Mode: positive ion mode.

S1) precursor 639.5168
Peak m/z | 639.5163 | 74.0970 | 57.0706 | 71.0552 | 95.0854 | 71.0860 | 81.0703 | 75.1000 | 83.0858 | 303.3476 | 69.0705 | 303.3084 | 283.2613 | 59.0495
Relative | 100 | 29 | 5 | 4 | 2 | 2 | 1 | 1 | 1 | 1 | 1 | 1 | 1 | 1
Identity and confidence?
By mass alone: 95.0854 C7H11+, 81.0703 C6H9+, 71.0860 C5H11+. Observed at 12.7 min.

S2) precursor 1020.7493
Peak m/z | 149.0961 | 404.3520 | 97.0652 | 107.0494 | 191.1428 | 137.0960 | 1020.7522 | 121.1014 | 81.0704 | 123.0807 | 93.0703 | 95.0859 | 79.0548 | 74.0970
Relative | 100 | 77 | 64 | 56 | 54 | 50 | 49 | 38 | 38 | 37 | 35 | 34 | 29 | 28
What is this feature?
By mass alone: 149.0961 C10H13O+, 137.0960 C9H13O+, 123.0807 C8H11O+, 107.0494 C7H7O+, 97.0652 C6H9O+, 95.0859 C7H11+, 93.0703 C7H9+, 81.0704 C6H9+. Observed at 12.7 min.

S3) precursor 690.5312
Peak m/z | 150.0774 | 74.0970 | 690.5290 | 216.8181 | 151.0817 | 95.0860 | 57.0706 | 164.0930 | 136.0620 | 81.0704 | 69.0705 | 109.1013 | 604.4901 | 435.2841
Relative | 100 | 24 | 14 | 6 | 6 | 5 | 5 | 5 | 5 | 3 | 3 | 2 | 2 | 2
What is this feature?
By mass alone: 150.0774 C6H8N5+, 95.0860 C7H11+. Observed at 12.7 min.

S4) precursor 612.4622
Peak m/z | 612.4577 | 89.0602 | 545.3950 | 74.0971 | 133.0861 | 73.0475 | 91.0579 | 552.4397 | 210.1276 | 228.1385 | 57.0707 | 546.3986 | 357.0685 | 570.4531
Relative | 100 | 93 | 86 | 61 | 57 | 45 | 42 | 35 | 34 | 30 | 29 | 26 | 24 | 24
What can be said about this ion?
Precursor loses C2H2O to 570.4531. By mass alone: 89.0602 C4H9O2+. Possible markers: 89.0602 (polyethylene glycol unit). Observed at 12.7 min.

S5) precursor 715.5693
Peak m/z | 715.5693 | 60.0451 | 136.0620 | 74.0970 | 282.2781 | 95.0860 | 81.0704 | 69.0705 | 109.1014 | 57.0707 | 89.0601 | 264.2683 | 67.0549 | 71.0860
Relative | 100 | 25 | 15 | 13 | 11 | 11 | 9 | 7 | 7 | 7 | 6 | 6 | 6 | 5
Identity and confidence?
By mass alone: 136.0620 C5H6N5+, 109.1014 C8H13+, 95.0860 C7H11+, 89.0601 C4H9O2+, 81.0704 C6H9+, 74.0970 C4H12N+, 71.0860 C5H11+. Possible markers: 136.0620 (protonated adenine), 89.0601 (polyethylene glycol unit). Observed at 12.7 min.

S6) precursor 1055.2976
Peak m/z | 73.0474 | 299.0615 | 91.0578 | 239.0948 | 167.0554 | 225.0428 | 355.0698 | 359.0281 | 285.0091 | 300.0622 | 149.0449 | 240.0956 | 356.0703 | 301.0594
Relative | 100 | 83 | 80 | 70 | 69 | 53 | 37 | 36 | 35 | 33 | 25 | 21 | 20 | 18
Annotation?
Likely siloxane background ion. Observed at 12.7 min.

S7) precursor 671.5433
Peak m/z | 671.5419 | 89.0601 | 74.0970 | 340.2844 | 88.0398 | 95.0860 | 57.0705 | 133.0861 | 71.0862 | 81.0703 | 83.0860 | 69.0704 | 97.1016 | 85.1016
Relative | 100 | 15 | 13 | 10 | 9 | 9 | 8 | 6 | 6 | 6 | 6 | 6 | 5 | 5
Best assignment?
By mass alone: 97.1016 C7H13+, 95.0860 C7H11+, 89.0601 C4H9O2+, 88.0398 C3H6NO2+, 85.1016 C6H13+, 83.0860 C6H11+, 81.0703 C6H9+, 74.0970 C4H12N+, 69.0704 C5H9+. Possible markers: 89.0601 (polyethylene glycol unit). Observed at 12.7 min.

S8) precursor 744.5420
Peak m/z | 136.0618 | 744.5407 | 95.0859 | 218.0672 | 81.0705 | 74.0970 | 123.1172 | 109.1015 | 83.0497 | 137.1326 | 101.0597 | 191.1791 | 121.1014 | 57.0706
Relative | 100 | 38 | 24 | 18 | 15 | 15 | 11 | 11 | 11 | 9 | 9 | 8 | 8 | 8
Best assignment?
By mass alone: 137.1326 C10H17+, 136.0618 C5H6N5+, 109.1015 C8H13+, 101.0597 C5H9O2+, 95.0859 C7H11+, 83.0497 C5H7O+, 74.0970 C4H12N+. Possible markers: 136.0618 (protonated adenine). Observed at 12.8 min.

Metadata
Source given for the study: environmental samples
Instrument: Q Exactive HF
Preparation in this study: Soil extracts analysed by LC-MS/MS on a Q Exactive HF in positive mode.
Setting: forest
Method: positive mode LC-MS/MS, Q Exactive HF
Material: forest soil
Title: Tuebingen Forest Soil Meta-Metabolome
Tags: Soil, Meta-Metabolome
MassIVE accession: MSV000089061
